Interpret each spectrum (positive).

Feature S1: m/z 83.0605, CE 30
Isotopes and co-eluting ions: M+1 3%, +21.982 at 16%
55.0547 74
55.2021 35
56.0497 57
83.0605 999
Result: Ion C4H7N2+, likely [M+H]+ of C4H6N2; structure open. Elutes at 837 s.

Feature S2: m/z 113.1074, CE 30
51.5409 163
55.8443 156
63.2939 154
70.0654 741 C4H8N+ (C2H5N lost)
96.0808 965 C6H10N+ (NH3 lost)
113.1075 999 precursor
Result: Composition C6H13N2+; not identified further. Elutes at 832 s.
Structure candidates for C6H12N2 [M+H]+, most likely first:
- 2,4,5-trimethyl-2,3-dihydro-1H-imidazole, CC1=C(C)NC(C)N1 0.07
- 5,6-dimethyl-1,2,3,6-tetrahydropyrazine, CC1=NCCNC1C 0.07
- 1,2,3,6,7,8-hexahydro-1,4-diazocine, C1=NCCNCCC1 0.07
- 1-[(2R)-pyrrolidin-2-yl]ethanimine, CC(=N)C1CCCN1 0.03
- not listed 0.76

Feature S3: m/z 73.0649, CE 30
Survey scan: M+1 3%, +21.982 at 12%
55.0546 999 C4H7+ (H2O lost)
73.0650 193 precursor
Result: Composition C4H9O+; not identified further. Elutes at 841 s.
Structure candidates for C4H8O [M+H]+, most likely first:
- 2-methylpropanal, CC(C)C=O 0.14
- Butanone, CCC(C)=O 0.07
- not listed 0.79

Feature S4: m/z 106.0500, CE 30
56.1003 82
60.0446 999 C2H6NO+ (CH2O2 lost)
64.9274 439
76.6853 76
85.8895 79
Result: Ion C3H8NO3+, likely [M+H]+ of C3H7NO3; structure open. Class: Carboxylic acids and derivatives. Elutes at 836 s.
Structure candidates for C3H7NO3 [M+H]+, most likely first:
- SERINE, NC(CO)C(=O)O 0.30
- not listed 0.70

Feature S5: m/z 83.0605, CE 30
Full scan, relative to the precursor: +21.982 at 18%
55.0547 58
56.0499 70 C3H6N+ (HCN lost)
83.0605 999 precursor
Result: Ion C4H7N2+, likely [M+H]+ of C4H6N2; structure open. Elutes at 834 s.
Structure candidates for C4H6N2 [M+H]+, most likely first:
- Fomepizole, Cc1cn[nH]c1 0.21
- 4-methylimidazole, Cc1cnc[nH]1 0.05
- N-methylpyrazole, Cn1cccn1 0.04
- 5-methyl-1H-pyrazole, Cc1ccn[nH]1 0.03
- 1-Methylimidazole, Cn1ccnc1 0.03
- not listed 0.64

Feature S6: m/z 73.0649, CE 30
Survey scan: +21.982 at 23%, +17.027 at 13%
53.0391 37
55.0546 999 C4H7+ (H2O lost)
55.1915 29
73.0648 223 precursor
Result: Ion C4H9O+, likely [M+H]+ of C4H8O; structure open. Class: Organooxygen compounds. Elutes at 834 s.
Structure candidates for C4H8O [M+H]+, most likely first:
- Butanone, CCC(C)=O 0.47
- 2-methylpropanal, CC(C)C=O 0.11
- not listed 0.42

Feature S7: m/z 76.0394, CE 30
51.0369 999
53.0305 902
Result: Composition C2H6NO2+; not identified further. This scan alone may not settle the call. Some main peaks are unassigned, so the spectrum may be mixed. Elutes at 838 s.

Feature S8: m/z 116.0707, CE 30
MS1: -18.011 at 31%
70.0653 999 C4H8N+ (CH2O2 lost)
74.2293 44
88.4964 37
116.0706 336 precursor
Result: Ion C5H10NO2+, likely [M+H]+ of C5H9NO2; structure open. Class: Carboxylic acids and derivatives. This scan alone may not settle the call. Elutes at 843 s.
Structure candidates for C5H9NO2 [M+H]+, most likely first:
- Proline, O=C(O)C1CCCN1 0.32
- not listed 0.68

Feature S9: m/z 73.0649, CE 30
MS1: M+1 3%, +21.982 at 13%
53.0390 40
55.0546 999 C4H7+ (H2O lost)
73.0649 236 precursor
Result: Ion C4H9O+, likely [M+H]+ of C4H8O; structure open. Class: Organooxygen compounds. Elutes at 838 s.
Structure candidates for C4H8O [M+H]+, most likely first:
- Butanone, CCC(C)=O 0.47
- 2-methylpropanal, CC(C)C=O 0.11
- not listed 0.42

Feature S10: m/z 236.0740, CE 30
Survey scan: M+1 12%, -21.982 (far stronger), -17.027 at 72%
56.2141 85
68.4805 84
69.7026 89
124.6628 86
141.0006 113 C6H5O2S+ from *S(=O)(=O)c1ccccc1
147.4738 84
159.5642 83
219.0480 999 C12H11O2S+ (NH3 lost)
Result: Diphenylsulfone, O=S(=O)(c1ccccc1)c1ccccc1; C12H10O2S, [M+NH4]+. No standard was run. Class: Benzene and substituted derivatives. Elutes at 844 s.
Structure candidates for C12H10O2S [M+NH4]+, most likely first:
- Diphenylsulfone, O=S(=O)(c1ccccc1)c1ccccc1 0.95
- not listed 0.05

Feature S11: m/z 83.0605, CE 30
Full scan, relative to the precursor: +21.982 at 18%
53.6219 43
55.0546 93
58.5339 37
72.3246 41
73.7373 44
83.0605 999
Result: Composition C4H7N2+; not identified further. This scan alone may not settle the call. Elutes at 841 s.

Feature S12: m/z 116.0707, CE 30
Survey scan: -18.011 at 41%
55.5920 36
58.7569 43
59.3045 47
70.0653 999 C4H8N+ (CH2O2 lost)
116.0705 202 precursor
Result: Ion C5H10NO2+, likely [M+H]+ of C5H9NO2; structure open. Class: Carboxylic acids and derivatives. This scan alone may not settle the call. Elutes at 840 s.
Structure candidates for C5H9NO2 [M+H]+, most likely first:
- Proline, O=C(O)C1CCCN1 0.32
- not listed 0.68

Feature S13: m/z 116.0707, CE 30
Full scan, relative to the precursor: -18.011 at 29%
70.0653 999 C4H8N+ (CH2O2 lost)
90.8047 35
106.1721 32
116.0708 242 precursor
Result: Composition C5H10NO2+; not identified further. Class: Carboxylic acids and derivatives. This scan alone may not settle the call. Elutes at 836 s.
Structure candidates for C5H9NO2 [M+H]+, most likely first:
- Proline, O=C(O)C1CCCN1 0.32
- not listed 0.68

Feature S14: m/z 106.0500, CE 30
58.6161 70
60.0447 999 C2H6NO+ (CH2O2 lost)
62.7918 72
64.5698 88
64.9274 410
79.4602 77
88.0395 103 C3H6NO2+ (H2O lost)
Result: [M+H]+ of C3H7NO3; best candidate, uncertain: SERINE, NC(CO)C(=O)O. Class: Carboxylic acids and derivatives. Elutes at 844 s.
Structure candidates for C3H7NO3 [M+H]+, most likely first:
- SERINE, NC(CO)C(=O)O 0.62
- not listed 0.38

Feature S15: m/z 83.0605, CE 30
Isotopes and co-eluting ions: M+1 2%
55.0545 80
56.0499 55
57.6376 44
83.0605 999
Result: Ion C4H7N2+, likely [M+H]+ of C4H6N2; structure open. Elutes at 844 s.

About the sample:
Organism: Arabidopsis thaliana
Acquired on: Thermo Q Exactive HF hybrid Orbitrap
This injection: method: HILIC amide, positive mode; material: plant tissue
Dataset: Arabidopsis Nit1 knockout metabolomics
